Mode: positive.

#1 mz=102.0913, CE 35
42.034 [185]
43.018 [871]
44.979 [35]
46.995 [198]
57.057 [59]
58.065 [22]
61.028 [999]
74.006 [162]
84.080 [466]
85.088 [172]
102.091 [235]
The ion is C5H12NO+. Confidence 1.00. The spectrum may be mixed. Observed at 420 s.
Fragment ions: 42.034 C2H4N+ (loss of C3H8O) | 43.018 C2H3O+ (loss of C3H9N) | 84.080 C5H10N+ (loss of H2O) | 102.091 C5H12NO+ precursor

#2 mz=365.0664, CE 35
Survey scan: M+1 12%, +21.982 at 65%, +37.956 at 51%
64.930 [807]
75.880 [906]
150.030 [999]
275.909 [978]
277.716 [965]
Likely inorganic or metal-containing ion. Confidence 0.65. Observed at 422 s.

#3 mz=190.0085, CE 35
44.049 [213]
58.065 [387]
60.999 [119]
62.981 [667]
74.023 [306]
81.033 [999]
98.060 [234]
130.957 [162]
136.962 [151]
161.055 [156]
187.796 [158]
No formula scored well. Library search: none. Observed at 431 s.

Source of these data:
Species: Homo sapiens
Mass spectrometer: Thermo Orbitrap Fusion Lumos Tribrid
Method: HILIC positive
Clinical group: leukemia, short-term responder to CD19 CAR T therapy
Time: day 28 after CAR T infusion
Material: bone marrow serum
Treatment: CD19 CAR T cell therapy
Sample metadata: outcome: Short term responders
Study: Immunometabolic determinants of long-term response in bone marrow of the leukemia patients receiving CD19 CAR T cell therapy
